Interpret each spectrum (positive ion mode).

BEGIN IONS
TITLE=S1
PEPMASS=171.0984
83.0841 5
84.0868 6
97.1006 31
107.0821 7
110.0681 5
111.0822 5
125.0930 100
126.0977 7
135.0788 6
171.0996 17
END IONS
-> Mass differences fit CH2O2 to 125.0930. Small ions: 83.0841 C6H11+. RT 188 s.

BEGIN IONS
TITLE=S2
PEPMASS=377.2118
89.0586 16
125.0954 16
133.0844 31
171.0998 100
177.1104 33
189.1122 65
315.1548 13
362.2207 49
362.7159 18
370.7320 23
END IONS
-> Ion formula C18H33O8+; adduct and structure open. This scan alone may not settle the call. RT 188 s.
Peak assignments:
- 89.0586: C4H9O2+
- 125.0954: C8H13O+
- 133.0844: C6H13O3+
- 171.0998: C9H15O3+
- 177.1104: C8H17O4+
- 189.1122: C9H17O4+

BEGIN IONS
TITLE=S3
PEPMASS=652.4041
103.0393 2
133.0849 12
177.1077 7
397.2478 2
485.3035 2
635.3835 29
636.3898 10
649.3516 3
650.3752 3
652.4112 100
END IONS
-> [M+NH4]+ of C28H58O15, probably HO-PEG14-OH, OCCOCCOCCOCCOCCOCCOCCOCCOCCOCCOCCOCCOCCOCCO. RT 182 s.
Peak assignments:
- 103.0393: C4H7O3+
- 133.0849: C6H13O3+
- 635.3835: C28H59O15+ (NH3 lost)
- 652.4112: precursor
Possible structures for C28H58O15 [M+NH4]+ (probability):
- HO-PEG14-OH, OCCOCCOCCOCCOCCOCCOCCOCCOCCOCCOCCOCCOCCOCCO 85%
- not listed 15%

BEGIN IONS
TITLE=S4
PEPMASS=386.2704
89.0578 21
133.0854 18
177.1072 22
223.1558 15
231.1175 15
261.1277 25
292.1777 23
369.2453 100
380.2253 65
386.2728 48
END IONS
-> Mass differences fit NH3 to 369.2453. Small ions: 89.0578 C4H9O2+. Commonly read as 89.0578 (polyethylene glycol unit), though other structures fit. RT 180 s.

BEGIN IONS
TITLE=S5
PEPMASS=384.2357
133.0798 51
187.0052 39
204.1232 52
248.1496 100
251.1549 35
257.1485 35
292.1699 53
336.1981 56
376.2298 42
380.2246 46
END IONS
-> Ion formula probably C18H35NNaO6+. This ion alone may not settle the call. Some main peaks are unassigned, so the spectrum may be mixed. RT 184 s.

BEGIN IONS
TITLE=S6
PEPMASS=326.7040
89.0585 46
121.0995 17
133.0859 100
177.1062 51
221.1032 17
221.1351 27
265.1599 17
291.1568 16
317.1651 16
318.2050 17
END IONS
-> Small ions: 89.0585 C4H9O2+. Commonly read as 89.0585 (polyethylene glycol unit), though other structures fit. RT 181 s.

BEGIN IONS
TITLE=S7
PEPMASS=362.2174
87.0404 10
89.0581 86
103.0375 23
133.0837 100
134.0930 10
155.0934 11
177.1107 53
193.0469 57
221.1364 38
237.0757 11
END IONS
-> Small ions: 103.0375 C4H7O3+, 89.0581 C4H9O2+. Commonly read as 89.0581 (polyethylene glycol unit), though other structures fit. RT 189 s.

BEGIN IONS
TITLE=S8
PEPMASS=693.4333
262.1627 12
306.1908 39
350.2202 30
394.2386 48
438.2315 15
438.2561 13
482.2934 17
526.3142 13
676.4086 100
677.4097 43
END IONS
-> Mass differences fit NH3 to 676.4086. Candidate ion formulas, none certain: C37H61N2O10+ (score 0.14, explains 89%). RT 180 s.

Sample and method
Sample origin: Homo sapiens
Mass spectrometer: maXis
Preparation in this study: Skin swab extracts analysed by LC-MS/MS on a maXis qTOF instrument.
Material: skin swab extract
Dataset: skin swabs
Repository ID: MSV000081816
